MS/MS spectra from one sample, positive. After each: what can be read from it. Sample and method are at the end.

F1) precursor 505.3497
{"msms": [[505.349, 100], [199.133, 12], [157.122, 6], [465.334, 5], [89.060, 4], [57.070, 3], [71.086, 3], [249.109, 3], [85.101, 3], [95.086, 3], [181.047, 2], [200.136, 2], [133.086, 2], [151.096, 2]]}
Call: Likely formula C28H50O6 ([M+Na]+, ion C28H50NaO6+). This ion alone may not settle the call. Elutes at 330 s.
Assigned peaks: 57.070: C4H9+; 71.086: C5H11+; 85.101: C6H13+; 95.086: C7H11+; 151.096: C6H15O4+; 157.122: C9H17O2+; 181.047: C7H10NaO4+; 199.133: C11H19O3+; 249.109: C12H18NaO4+; 505.349: C28H50NaO6+ precursor

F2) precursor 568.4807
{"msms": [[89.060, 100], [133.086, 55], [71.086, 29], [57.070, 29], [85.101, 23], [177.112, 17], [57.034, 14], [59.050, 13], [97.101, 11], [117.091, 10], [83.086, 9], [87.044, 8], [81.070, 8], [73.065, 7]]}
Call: Tentatively CCCCCCCCCCCCCCCCOCCOCCOCCOCCOCCOCCOCCO or a related isomer (C30H62O8, [M+NH4]+). Likely class: Organooxygen compounds. Elutes at 330 s.
Assigned peaks: 57.034: C3H5O+; 57.070: C4H9+; 59.050: C3H7O+; 71.086: C5H11+; 73.065: C4H9O+; 81.070: C6H9+; 83.086: C6H11+; 85.101: C6H13+; 87.044: C4H7O2+; 97.101: C7H13+; 117.091: C6H13O2+
Chance of each structure for C30H62O8 [M+NH4]+: CCCCCCCCCCCCCCCCOCCOCCOCCOCCOCCOCCOCCO: 0.63; not listed: 0.37

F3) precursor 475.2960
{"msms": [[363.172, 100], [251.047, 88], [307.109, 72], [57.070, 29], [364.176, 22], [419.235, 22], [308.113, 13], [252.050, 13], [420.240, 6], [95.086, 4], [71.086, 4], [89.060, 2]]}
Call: Likely formula C28H43O4P ([M+H]+, ion C28H44O4P+). Likely class: Organic phosphoric acids and derivatives. Elutes at 331 s.
Assigned peaks: 57.070: C4H9+; 251.047: C12H12O4P+; 307.109: C16H20O4P+; 363.172: C20H28O4P+; 419.235: C24H36O4P+ (loss of C4H8)
Chance of each structure for C28H43O4P [M+H]+: bis(2,4-ditert-butylphenyl) hydrogen phosphate, CC(C)(C)c1ccc(OP(=O)(O)Oc2ccc(C(C)(C)C)cc2C(C)(C)C)c(C(C)(C)C)c1: 0.30; bis(2,6-ditert-butylphenyl) hydrogen phosphate, CC(C)(C)c1cccc(C(C)(C)C)c1OP(=O)(O)Oc1c(C(C)(C)C)cccc1C(C)(C)C: 0.07; CC(C)(C)CC(C)(C)c1ccc(OP(=O)(O)Oc2ccc(C(C)(C)CC(C)(C)C)cc2)cc1: 0.04; bis(3,5-ditert-butylphenyl) hydrogen phosphate, CC(C)(C)c1cc(OP(=O)(O)Oc2cc(C(C)(C)C)cc(C(C)(C)C)c2)cc(C(C)(C)C)c1: 0.03; not listed: 0.56

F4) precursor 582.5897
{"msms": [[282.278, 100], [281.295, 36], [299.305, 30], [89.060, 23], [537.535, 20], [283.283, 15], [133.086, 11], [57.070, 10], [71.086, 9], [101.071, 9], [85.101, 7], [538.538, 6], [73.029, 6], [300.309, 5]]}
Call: Ion formula probably C36H76N3O2+. Elutes at 331 s.
Assigned peaks: 57.070: C4H9+; 71.086: C5H11+; 73.029: C3H5O2+; 85.101: C6H13+; 101.071: C4H9N2O+; 281.295: C18H37N2+; 282.278: C18H36NO+; 299.305: C18H39N2O+; 537.535: C34H69N2O2+ (loss of C2H7N)
Chance of each structure for C36H72N2O2 [M+NH4]+: N-[2-(hexadecanoylamino)ethyl]octadecanamide, CCCCCCCCCCCCCCCCCC(=O)NCCNC(=O)CCCCCCCCCCCCCCC: 0.16; not listed: 0.84

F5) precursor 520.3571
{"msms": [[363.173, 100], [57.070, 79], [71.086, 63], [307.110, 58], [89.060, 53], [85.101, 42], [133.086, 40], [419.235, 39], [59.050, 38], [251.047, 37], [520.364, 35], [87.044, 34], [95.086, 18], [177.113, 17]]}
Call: Likely formula C30H47O4P ([M+NH4]+, ion C30H51NO4P+). Elutes at 331 s.
Assigned peaks: 57.070: C4H9+; 59.050: C3H7O+; 71.086: C5H11+; 85.101: C6H13+; 95.086: C7H11+; 251.047: C12H12O4P+; 307.110: C16H20O4P+; 363.173: C20H28O4P+; 419.235: C24H36O4P+
Chance of each structure for C30H47O4P [M+NH4]+: bis(2,4-ditert-butylphenyl) ethyl phosphate, CCOP(=O)(Oc1ccc(C(C)(C)C)cc1C(C)(C)C)Oc1ccc(C(C)(C)C)cc1C(C)(C)C: 0.45; not listed: 0.55

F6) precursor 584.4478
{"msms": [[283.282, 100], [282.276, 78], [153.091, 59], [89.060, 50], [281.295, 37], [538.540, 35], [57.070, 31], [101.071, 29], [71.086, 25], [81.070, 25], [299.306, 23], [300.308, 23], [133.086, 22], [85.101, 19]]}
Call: Likely formula C33H58O7 ([M+NH4]+, ion C33H62NO7+). Elutes at 331 s.
Assigned peaks: 57.070: C4H9+; 71.086: C5H11+; 81.070: C6H9+; 85.101: C6H13+; 153.091: C9H13O2+

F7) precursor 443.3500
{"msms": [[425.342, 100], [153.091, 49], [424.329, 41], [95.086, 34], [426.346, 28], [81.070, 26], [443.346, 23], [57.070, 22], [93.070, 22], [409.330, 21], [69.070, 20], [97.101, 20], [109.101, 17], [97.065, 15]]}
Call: Likely formula C29H46O3 ([M+H]+, ion C29H47O3+). Elutes at 332 s.
Assigned peaks: 57.070: C4H9+; 69.070: C5H9+; 81.070: C6H9+; 93.070: C7H9+; 95.086: C7H11+; 97.065: C6H9O+; 97.101: C7H13+; 109.101: C8H13+; 153.091: C9H13O2+; 425.342: C29H45O2+ (loss of H2O)
Chance of each structure for C29H46O3 [M+H]+: 7-Oxocholesteryl acetate, CC(=O)OC1CCC2(C)C(=CC(=O)C3C2CCC2(C)C(C(C)CCCC(C)C)CCC32)C1: 0.24; CC(=O)C1(O)CCC2(C)C(=CC(=O)C3C2CCC2(C)C(C(C)CCCC(C)C)CCC32)C1: 0.04; not listed: 0.72

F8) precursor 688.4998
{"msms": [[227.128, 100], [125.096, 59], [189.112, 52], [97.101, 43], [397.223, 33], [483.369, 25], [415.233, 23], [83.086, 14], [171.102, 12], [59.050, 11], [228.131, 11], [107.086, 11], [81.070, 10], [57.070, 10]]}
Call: Ion formula probably C37H70NO10+. Elutes at 332 s.
Assigned peaks: 57.070: C4H9+; 59.050: C3H7O+; 81.070: C6H9+; 83.086: C6H11+; 97.101: C7H13+; 107.086: C8H11+; 125.096: C8H13O+; 171.102: C9H15O3+; 189.112: C9H17O4+; 227.128: C12H19O4+; 415.233: C21H35O8+; 483.369: C28H51O6+

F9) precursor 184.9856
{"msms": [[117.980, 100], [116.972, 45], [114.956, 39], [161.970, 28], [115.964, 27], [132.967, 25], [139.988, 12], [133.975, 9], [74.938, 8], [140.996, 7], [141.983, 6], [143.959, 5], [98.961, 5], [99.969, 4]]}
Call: Likely inorganic or metal-containing ion. Elutes at 332 s.

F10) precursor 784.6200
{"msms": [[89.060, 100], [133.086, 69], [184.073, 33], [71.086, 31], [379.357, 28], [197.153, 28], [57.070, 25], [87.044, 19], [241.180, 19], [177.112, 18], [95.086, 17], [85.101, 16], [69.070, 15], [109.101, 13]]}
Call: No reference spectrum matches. Formula: undetermined. By mass alone: 109.101 C8H13+, 95.086 C7H11+, 89.060 C4H9O2+, 87.044 C4H7O2+, 85.101 C6H13+, 71.086 C5H11+, 69.070 C5H9+, 57.070 C4H9+. Often a marker: 89.060 (polyethylene glycol unit); isomers are possible. Elutes at 333 s.

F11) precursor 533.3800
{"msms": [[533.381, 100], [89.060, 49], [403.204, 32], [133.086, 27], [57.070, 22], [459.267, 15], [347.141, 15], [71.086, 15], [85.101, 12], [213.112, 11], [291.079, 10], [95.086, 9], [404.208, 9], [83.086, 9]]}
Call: Likely formula C30H54O6 ([M+Na]+, ion C30H54NaO6+). This scan alone may not settle the call. Elutes at 333 s.
Assigned peaks: 57.070: C4H9+; 71.086: C5H11+; 83.086: C6H11+; 85.101: C6H13+; 95.086: C7H11+; 213.112: C11H17O4+; 533.381: C30H54NaO6+ precursor

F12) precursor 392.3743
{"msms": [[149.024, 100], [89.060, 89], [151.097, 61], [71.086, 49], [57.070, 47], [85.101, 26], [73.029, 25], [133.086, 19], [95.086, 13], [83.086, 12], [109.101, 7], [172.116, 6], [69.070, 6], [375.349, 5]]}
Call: The ion is C22H50NO4+. Elutes at 334 s.
Assigned peaks: 57.070: C4H9+; 69.070: C5H9+; 71.086: C5H11+; 73.029: C3H5O2+; 83.086: C6H11+; 85.101: C6H13+; 95.086: C7H11+; 109.101: C8H13+; 151.097: C6H15O4+; 375.349: C22H47O4+ (loss of NH3)

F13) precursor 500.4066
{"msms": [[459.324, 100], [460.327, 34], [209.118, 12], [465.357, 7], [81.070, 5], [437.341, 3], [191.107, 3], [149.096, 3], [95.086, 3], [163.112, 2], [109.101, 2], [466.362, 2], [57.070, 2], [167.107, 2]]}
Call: Ion formula probably C32H54NO3+. The call may need more than this one scan. Much of the strong signal is not assigned to this ion. Elutes at 334 s.

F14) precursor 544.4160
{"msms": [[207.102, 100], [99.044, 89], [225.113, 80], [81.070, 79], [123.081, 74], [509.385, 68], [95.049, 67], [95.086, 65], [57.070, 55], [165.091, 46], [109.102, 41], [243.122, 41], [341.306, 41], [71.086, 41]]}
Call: Likely formula C30H54O7 ([M+NH4]+, ion C30H58NO7+). Elutes at 335 s.
Assigned peaks: 57.070: C4H9+; 71.086: C5H11+; 81.070: C6H9+; 95.049: C6H7O+; 95.086: C7H11+; 99.044: C5H7O2+; 109.102: C8H13+; 123.081: C8H11O+; 165.091: C10H13O2+; 207.102: C12H15O3+; 225.113: C12H17O4+; 243.122: C12H19O5+; 341.306: C21H41O3+; 509.385: C30H53O6+ (loss of H2O + NH3)

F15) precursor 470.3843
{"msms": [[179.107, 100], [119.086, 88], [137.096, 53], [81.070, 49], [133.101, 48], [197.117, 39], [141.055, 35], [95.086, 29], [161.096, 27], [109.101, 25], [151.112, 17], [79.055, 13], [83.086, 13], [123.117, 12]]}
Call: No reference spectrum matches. Ranked ion formulas (unconfirmed): C27H52NO5+ (score 0.80, explains 100%). If C27H52NO5+: fragments: 197.117 C11H17O3+, 179.107 C11H15O2+, 161.096 C11H13O+, 151.112 C10H15O+, 141.055 C7H9O3+, 137.096 C9H13O+, 133.101 C10H13+, 123.117 C9H15+, 119.086 C9H11+, 109.101 C8H13+, 95.086 C7H11+, 83.086 C6H11+, 81.070 C6H9+, 79.055 C6H7+. Elutes at 336 s.

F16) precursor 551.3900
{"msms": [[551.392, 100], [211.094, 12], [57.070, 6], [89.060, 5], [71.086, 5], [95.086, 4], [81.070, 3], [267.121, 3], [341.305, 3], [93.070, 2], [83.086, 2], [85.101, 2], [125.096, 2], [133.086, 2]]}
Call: Ion formula probably C30H56NaO7+. Elutes at 336 s.
Assigned peaks: 57.070: C4H9+; 71.086: C5H11+; 81.070: C6H9+; 83.086: C6H11+; 85.101: C6H13+; 93.070: C7H9+; 95.086: C7H11+; 125.096: C8H13O+; 211.094: C9H16NaO4+; 341.305: C21H41O3+; 551.392: C30H56NaO7+ precursor

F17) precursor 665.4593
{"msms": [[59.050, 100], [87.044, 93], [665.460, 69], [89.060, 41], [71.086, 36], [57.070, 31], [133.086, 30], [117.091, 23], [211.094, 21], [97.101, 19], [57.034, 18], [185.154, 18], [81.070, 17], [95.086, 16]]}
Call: Ion formula probably C36H66NaO9+. Elutes at 337 s.
Assigned peaks: 57.034: C3H5O+; 57.070: C4H9+; 59.050: C3H7O+; 71.086: C5H11+; 81.070: C6H9+; 87.044: C4H7O2+; 95.086: C7H11+; 97.101: C7H13+; 117.091: C6H13O2+; 185.154: C11H21O2+; 211.094: C9H16NaO4+; 665.460: C36H66NaO9+ precursor

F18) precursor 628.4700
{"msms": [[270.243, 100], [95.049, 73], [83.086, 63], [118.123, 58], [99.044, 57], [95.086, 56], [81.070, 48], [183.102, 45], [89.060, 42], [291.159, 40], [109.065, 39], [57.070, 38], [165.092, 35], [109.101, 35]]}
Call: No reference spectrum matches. Formula: undetermined. By mass alone: 118.123 C6H16NO+, 109.101 C8H13+, 95.086 C7H11+, 89.060 C4H9O2+, 83.086 C6H11+, 81.070 C6H9+, 57.070 C4H9+. Often a marker: 89.060 (polyethylene glycol unit); isomers are possible. Elutes at 339 s.

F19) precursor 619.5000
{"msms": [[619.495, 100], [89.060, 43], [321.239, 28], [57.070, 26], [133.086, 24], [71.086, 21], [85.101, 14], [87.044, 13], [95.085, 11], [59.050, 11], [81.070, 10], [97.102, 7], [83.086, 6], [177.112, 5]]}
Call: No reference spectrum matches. Formula: undetermined. By mass alone: 97.102 C7H13+, 95.085 C7H11+, 89.060 C4H9O2+, 87.044 C4H7O2+, 85.101 C6H13+, 83.086 C6H11+, 81.070 C6H9+, 71.086 C5H11+, 59.050 C3H7O+, 57.070 C4H9+. Often a marker: 89.060 (polyethylene glycol unit); isomers are possible. Elutes at 339 s.

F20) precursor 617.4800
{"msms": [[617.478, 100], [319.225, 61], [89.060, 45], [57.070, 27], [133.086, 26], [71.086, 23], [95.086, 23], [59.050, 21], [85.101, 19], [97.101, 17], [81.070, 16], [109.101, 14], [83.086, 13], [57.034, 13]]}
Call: Ion formula probably C36H66NaO6+. Elutes at 341 s.
Assigned peaks: 57.034: C3H5O+; 57.070: C4H9+; 59.050: C3H7O+; 71.086: C5H11+; 81.070: C6H9+; 83.086: C6H11+; 85.101: C6H13+; 95.086: C7H11+; 97.101: C7H13+; 109.101: C8H13+; 617.478: C36H66NaO6+ precursor

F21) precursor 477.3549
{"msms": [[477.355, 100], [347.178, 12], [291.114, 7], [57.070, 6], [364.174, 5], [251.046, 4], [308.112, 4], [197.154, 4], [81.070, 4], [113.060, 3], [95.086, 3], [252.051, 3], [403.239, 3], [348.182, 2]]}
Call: The ion is C27H50NaO5+. This scan alone may not settle the call. Elutes at 342 s.

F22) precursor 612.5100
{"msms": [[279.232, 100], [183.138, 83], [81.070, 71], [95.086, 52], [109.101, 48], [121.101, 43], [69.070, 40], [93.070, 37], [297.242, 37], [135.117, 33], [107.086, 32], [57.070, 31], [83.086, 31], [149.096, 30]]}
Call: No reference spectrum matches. Ranked ion formulas (unconfirmed): C36H71NO4P+ (score 0.14, explains 100%). By mass alone: 135.117 C10H15+, 121.101 C9H13+, 109.101 C8H13+, 107.086 C8H11+, 95.086 C7H11+, 93.070 C7H9+, 83.086 C6H11+, 81.070 C6H9+, 69.070 C5H9+, 57.070 C4H9+. Elutes at 342 s.

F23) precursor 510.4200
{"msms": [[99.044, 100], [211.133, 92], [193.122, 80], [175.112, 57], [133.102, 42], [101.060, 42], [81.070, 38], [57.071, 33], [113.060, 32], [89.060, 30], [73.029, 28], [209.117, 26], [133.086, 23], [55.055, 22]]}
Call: Likely formula C30H52O5 ([M+NH4]+, ion C30H56NO5+). Elutes at 343 s.
Assigned peaks: 55.055: C4H7+; 57.071: C4H9+; 73.029: C3H5O2+; 81.070: C6H9+; 99.044: C5H7O2+; 101.060: C5H9O2+; 113.060: C6H9O2+; 133.102: C10H13+; 175.112: C12H15O+; 193.122: C12H17O2+; 209.117: C12H17O3+; 211.133: C12H19O3+

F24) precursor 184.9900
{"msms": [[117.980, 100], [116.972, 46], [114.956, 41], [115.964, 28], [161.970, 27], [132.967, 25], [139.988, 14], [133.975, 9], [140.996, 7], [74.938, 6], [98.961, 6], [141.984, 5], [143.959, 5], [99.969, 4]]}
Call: Likely inorganic or metal-containing ion. Elutes at 343 s.

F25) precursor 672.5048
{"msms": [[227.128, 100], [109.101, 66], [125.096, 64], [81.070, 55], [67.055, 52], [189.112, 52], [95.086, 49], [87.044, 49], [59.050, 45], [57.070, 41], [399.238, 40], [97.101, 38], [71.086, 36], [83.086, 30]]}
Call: Ion formula probably C37H70NO9+. Elutes at 344 s.
Assigned peaks: 57.070: C4H9+; 59.050: C3H7O+; 67.055: C5H7+; 71.086: C5H11+; 81.070: C6H9+; 83.086: C6H11+; 87.044: C4H7O2+; 95.086: C7H11+; 97.101: C7H13+; 109.101: C8H13+; 125.096: C8H13O+; 189.112: C9H17O4+; 227.128: C12H19O4+; 399.238: C21H35O7+

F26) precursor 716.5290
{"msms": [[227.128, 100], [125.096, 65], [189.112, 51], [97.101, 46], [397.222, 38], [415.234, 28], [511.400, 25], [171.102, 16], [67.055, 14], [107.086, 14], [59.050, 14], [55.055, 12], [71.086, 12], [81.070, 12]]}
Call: Ion formula probably C39H74NO10+. Elutes at 345 s.
Assigned peaks: 55.055: C4H7+; 59.050: C3H7O+; 67.055: C5H7+; 71.086: C5H11+; 81.070: C6H9+; 97.101: C7H13+; 107.086: C8H11+; 125.096: C8H13O+; 171.102: C9H15O3+; 189.112: C9H17O4+; 227.128: C12H19O4+; 415.234: C21H35O8+; 511.400: C30H55O6+

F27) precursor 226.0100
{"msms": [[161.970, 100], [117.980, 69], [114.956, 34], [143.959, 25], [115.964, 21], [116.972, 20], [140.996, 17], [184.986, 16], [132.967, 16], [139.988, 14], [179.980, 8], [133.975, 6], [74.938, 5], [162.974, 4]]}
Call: Likely inorganic or metal-containing ion. Elutes at 346 s.

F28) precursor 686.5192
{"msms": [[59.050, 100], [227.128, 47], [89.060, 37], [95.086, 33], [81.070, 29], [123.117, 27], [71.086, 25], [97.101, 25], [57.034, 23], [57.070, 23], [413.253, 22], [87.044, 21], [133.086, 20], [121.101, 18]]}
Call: Ion formula probably C38H72NO9+. Elutes at 347 s.
Assigned peaks: 57.034: C3H5O+; 57.070: C4H9+; 59.050: C3H7O+; 71.086: C5H11+; 81.070: C6H9+; 87.044: C4H7O2+; 95.086: C7H11+; 97.101: C7H13+; 121.101: C9H13+; 123.117: C9H15+; 227.128: C12H19O4+; 413.253: C22H37O7+

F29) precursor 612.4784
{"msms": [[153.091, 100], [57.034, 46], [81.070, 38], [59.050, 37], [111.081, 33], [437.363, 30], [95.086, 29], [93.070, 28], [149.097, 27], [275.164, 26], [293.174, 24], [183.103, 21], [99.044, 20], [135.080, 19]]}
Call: Ion formula probably C35H66NO7+. This scan alone may not settle the call. Elutes at 347 s.
Assigned peaks: 57.034: C3H5O+; 59.050: C3H7O+; 81.070: C6H9+; 93.070: C7H9+; 95.086: C7H11+; 99.044: C5H7O2+; 111.081: C7H11O+; 135.080: C9H11O+; 149.097: C10H13O+; 153.091: C9H13O2+; 183.103: C10H15O3+; 275.164: C17H23O3+; 293.174: C17H25O4+; 437.363: C27H49O4+

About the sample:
Organism or sample type: Homo sapiens
Mass spectrometer: Q Exactive
Material: oral cavity swab
Time: day 6
Method: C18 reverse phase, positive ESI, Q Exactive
Extract: ethanol-water (9:1)
MassIVE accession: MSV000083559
